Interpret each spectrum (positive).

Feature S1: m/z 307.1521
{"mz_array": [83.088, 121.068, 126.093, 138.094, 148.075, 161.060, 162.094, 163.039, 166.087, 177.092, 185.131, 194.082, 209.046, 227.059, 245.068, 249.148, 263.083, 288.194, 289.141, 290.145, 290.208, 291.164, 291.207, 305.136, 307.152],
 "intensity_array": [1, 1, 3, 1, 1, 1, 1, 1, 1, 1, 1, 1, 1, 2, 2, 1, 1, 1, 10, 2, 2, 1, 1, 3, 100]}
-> Ion C15H24NaO5+, likely [M+Na]+ of C15H24O5; structure open. tR 215 s.

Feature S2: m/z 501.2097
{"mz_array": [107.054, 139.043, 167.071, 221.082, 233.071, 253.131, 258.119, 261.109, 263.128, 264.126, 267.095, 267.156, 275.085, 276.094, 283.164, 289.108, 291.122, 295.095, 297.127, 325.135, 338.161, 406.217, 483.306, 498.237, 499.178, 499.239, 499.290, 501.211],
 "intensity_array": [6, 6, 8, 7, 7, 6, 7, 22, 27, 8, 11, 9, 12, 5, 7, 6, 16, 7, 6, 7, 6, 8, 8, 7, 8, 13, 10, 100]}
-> [M+Na]+ of C25H34O9; a weak lead is OCC1OC(OC(CCc2ccc(O)cc2)CC(O)CCc2ccc(O)cc2)C(O)C(O)C1O or something close to it. This ion alone may not settle the call. Estimated probability 0.56. tR 218 s.
Assigned peaks: 501.211 = C25H34NaO9+ (precursor); 297.127 = C22H17O+; 295.095 = C16H16NaO4+; 267.156 = C13H24NaO4+; 261.109 = C13H18NaO4+; 253.131 = C10H21O7+

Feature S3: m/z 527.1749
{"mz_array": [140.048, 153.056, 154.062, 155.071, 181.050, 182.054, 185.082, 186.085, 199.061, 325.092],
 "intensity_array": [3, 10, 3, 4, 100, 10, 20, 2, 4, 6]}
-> [M+H]+ of C24H30O13; a weak lead is COc1cc(C(=O)OCC2OC(Oc3cc(OC)c(OC)c(OC)c3)C(O)C(O)C2O)cc(OC)c1O or something close to it. Likely class: Tannins. Estimated probability 0.53. tR 223 s.
Assigned peaks: 325.092 = C15H17O8+; 199.061 = C9H11O5+; 185.082 = C9H13O4+; 181.050 = C9H9O4+; 153.056 = C8H9O3+
Candidates for C24H30O13 [M+H]+, with the chance of each: COc1cc(C(=O)OCC2OC(Oc3cc(OC)c(OC)c(OC)c3)C(O)C(O)C2O)cc(OC)c1O, p=0.12; COc1cc(OC)c(OC2OC(COC(=O)c3cc(OC)c(O)c(OC)c3)C(O)C(O)C2O)c(OC)c1 (in silico), p=0.04; none of these, p=0.84

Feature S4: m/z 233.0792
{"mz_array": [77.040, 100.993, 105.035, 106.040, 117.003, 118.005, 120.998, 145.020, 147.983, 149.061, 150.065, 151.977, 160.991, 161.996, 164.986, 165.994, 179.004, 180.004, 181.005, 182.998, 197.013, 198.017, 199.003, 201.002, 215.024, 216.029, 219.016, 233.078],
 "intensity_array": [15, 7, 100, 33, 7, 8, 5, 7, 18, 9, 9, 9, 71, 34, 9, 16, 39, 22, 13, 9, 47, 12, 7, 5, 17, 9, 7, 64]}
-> [M+Na]+ of C11H14O4, probably 2-(2-Hydroxyethoxy)ethyl benzoate, O=C(OCCOCCO)c1ccccc1. Some main peaks are unassigned, so the spectrum may be mixed. tR 224 s.

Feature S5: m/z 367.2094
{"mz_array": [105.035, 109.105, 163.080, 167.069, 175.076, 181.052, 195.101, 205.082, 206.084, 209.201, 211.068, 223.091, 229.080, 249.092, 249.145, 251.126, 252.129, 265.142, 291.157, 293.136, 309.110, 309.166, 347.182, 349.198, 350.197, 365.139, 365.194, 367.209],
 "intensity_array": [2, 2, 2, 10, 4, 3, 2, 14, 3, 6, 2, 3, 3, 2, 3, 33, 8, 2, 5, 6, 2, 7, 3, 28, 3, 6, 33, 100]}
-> Ion formula probably C18H32NaO6+. Estimated probability 0.51. tR 229 s.
Assigned peaks: 367.209 = C18H32NaO6+ (precursor); 349.198 = C18H30NaO5+; 309.166 = C15H26NaO5+; 293.136 = C14H22NaO5+; 291.157 = C15H24NaO4+; 251.126 = C12H20NaO4+; 249.145 = C13H22NaO3+; 205.082 = C10H14NaO3+; 181.052 = C9H9O4+; 167.069 = C7H12NaO3+; 105.035 = C7H5O+

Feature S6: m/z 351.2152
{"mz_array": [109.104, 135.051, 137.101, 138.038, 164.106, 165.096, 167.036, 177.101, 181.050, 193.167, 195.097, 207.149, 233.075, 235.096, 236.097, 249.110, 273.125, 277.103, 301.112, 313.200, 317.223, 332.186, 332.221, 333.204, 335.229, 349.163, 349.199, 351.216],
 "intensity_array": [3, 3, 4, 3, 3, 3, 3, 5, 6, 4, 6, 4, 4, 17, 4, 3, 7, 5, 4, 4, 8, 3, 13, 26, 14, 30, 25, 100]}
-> Ion formula probably C18H32NaO5+. A better scan would help confirm this. tR 232 s.

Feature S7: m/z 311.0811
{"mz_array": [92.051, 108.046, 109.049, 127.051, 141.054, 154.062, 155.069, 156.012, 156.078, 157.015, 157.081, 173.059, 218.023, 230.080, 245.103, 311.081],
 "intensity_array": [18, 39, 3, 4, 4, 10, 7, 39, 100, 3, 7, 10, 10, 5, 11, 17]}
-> [M+H]+ of C12H14N4O4S, probably Sulfadimethoxine, COc1cc(NS(=O)(=O)c2ccc(N)cc2)nc(OC)n1. Likely class: Benzene and substituted derivatives. Estimated probability 0.79. tR 233 s.
Assigned peaks: 311.081 = C12H15N4O4S+ (precursor); 245.103 = C12H13N4O2+; 156.078 = C6H10N3O2+ (*Nc1cc(OC)nc(OC)n1); 156.012 = C6H6NO2S+ (*S(=O)(=O)c1ccc(N)cc1); 154.062 = C6H8N3O2+ (*Nc1cc(OC)nc(OC)n1); 127.051 = C5H7N2O2+; 108.046 = C6H6NO+; 92.051 = C6H6N+ (*c1ccc(N)cc1)
Candidates for C12H14N4O4S [M+H]+, with the chance of each: Sulfadimethoxine, COc1cc(NS(=O)(=O)c2ccc(N)cc2)nc(OC)n1, p=0.79; sulphamoprine, COc1cc(OC)nc(NS(=O)(=O)c2ccc(N)cc2)n1, p=0.09; Sulfadoxine, COc1ncnc(NS(=O)(=O)c2ccc(N)cc2)c1OC, p=0.05; none of these, p=0.07

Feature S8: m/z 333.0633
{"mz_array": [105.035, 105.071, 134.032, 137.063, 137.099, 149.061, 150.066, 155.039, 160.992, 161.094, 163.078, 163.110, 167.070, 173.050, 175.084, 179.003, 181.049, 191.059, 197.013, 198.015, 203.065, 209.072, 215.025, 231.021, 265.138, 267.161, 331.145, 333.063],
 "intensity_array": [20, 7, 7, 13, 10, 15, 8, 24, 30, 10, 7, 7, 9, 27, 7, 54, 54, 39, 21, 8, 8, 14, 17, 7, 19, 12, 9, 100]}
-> [M+Na]+ of C12H14N4O4S, probably Sulfadimethoxine, COc1cc(NS(=O)(=O)c2ccc(N)cc2)nc(OC)n1. Likely class: Benzene and substituted derivatives. This ion alone may not settle the call. Estimated probability 0.74. tR 234 s.
Assigned peaks: 333.063 = C12H14N4NaO4S+ (precursor); 149.061 = C9H9O2+; 137.099 = C9H13O+; 134.032 = C4H5N3NaO+; 105.071 = C8H9+; 105.035 = C7H5O+

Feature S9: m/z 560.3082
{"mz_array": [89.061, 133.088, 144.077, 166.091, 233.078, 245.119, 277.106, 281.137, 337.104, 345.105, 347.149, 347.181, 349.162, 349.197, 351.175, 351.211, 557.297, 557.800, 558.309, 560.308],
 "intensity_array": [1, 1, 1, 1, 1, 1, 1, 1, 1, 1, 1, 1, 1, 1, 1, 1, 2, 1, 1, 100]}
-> Ion formula C27H46NO11+; adduct and structure open. A better scan would help confirm this. tR 237 s.

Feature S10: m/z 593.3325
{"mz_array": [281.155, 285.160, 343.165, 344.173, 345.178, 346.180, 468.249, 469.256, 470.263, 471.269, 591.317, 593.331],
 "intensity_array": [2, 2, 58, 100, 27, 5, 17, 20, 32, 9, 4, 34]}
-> Ion C33H45N4O6+, likely [M+H]+ of C33H44N4O6; structure open. Likely class: Tetrapyrroles and derivatives. Estimated probability 0.88. tR 244 s.
Assigned peaks: 593.331 = C33H45N4O6+ (precursor); 470.263 = C26H36N3O5+; 468.249 = C26H34N3O5+
Candidates for C33H44N4O6 [M+H]+, with the chance of each: CCC1=C(C)C(=O)NC1CC1=NC(=Cc2[nH]c(CC3NC(=O)C(CC)C3C)c(C)c2CCC(=O)O)C(CCC(=O)O)=C1C (in silico), p=0.12; CCC=C(C)C(Cc1[nH]c(C=C2N=C(CC3NC(=O)C(C)=C3CC)C(C)=C2CCC(=O)O)c(CCC(=O)O)c1C)NC=O, p=0.04; none of these, p=0.84

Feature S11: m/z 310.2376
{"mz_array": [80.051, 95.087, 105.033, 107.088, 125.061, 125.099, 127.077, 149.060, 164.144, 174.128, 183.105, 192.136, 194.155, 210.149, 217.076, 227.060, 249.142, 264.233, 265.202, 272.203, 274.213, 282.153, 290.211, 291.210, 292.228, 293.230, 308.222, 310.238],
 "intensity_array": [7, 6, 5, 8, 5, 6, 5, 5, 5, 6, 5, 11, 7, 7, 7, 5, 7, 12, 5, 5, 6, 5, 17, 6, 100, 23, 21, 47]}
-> Ion formula probably C18H32NO3+. Estimated probability 0.85. tR 247 s.
Assigned peaks: 310.238 = C18H32NO3+ (precursor); 292.228 = C18H30NO2+; 264.233 = C17H30NO+; 210.149 = C12H20NO2+; 194.155 = C12H20NO+; 183.105 = C10H15O3+; 164.144 = C11H18N+; 149.060 = C9H9O2+; 127.077 = C7H11O2+; 125.061 = C7H9O2+; 107.088 = C8H11+; 105.033 = C7H5O+; 95.087 = C7H11+; 80.051 = C5H6N+

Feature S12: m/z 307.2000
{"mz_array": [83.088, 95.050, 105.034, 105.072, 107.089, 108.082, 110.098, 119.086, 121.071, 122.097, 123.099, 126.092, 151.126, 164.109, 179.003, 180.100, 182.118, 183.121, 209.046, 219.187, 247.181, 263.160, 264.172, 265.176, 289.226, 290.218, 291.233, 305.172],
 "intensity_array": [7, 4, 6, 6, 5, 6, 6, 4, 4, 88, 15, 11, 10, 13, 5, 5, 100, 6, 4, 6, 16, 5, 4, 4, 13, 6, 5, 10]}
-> Ion formula probably C17H27N2O3+. Estimated probability 0.51. tR 260 s.
Assigned peaks: 247.181 = C15H23N2O+; 219.187 = C14H23N2+; 182.118 = C10H16NO2+; 164.109 = C10H14NO+; 126.092 = C7H12NO+; 122.097 = C8H12N+; 119.086 = C9H11+; 110.098 = C7H12N+; 108.082 = C7H10N+; 105.072 = C8H9+; 105.034 = C7H5O+; 95.050 = C6H7O+; 83.088 = C6H11+

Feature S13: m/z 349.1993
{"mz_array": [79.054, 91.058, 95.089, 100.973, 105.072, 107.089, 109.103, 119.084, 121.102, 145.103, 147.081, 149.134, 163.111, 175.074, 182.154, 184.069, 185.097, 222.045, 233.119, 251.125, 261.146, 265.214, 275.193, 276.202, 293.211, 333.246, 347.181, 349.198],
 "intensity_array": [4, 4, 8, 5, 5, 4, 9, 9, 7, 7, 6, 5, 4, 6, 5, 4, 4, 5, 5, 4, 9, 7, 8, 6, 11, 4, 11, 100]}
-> Ion formula probably C18H30NaO5+. This ion alone may not settle the call. Estimated probability 0.87. tR 269 s.
Assigned peaks: 349.198 = C18H30NaO5+ (precursor); 265.214 = C15H30NaO2+; 261.146 = C14H22NaO3+; 251.125 = C12H20NaO4+; 233.119 = C12H18NaO3+; 185.097 = C13H13O+; 175.074 = C9H12NaO2+; 149.134 = C11H17+; 147.081 = C10H11O+; 145.103 = C11H13+; 121.102 = C9H13+; 109.103 = C8H13+

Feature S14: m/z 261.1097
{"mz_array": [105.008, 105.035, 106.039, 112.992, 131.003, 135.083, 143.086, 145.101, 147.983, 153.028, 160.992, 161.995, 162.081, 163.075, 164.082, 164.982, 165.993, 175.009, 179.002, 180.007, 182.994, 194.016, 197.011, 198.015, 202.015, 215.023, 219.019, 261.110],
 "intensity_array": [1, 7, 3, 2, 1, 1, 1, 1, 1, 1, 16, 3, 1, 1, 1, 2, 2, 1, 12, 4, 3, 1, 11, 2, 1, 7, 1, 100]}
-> Ion formula probably C13H18NaO4+. This ion alone may not settle the call. tR 271 s.

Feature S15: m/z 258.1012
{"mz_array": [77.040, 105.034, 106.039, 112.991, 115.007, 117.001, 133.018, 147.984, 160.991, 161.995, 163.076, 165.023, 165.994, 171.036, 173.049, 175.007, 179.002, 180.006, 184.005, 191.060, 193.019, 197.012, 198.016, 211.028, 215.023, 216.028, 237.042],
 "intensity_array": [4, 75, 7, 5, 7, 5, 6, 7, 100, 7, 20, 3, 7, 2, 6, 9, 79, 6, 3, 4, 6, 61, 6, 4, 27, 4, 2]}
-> Reads as metal adduct ion. Estimated probability 0.55. tR 272 s.

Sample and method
Sample origin: Homo sapiens
Instrument: maXis
Study design: Pregnant participants took a probiotic supplement intended to promote a vaginal microbiome associated with lower risk of spontaneous preterm birth. Vaginal swabs, rectal swabs and urine were collected before and after supplementation and profiled by untargeted LC-MS/MS.
Sample: method: C18 RP-UHPLC, positive, Bruker maXis Impact; clinical group: pregnant; material: rectal swab; treatment: before probiotic supplement
Project: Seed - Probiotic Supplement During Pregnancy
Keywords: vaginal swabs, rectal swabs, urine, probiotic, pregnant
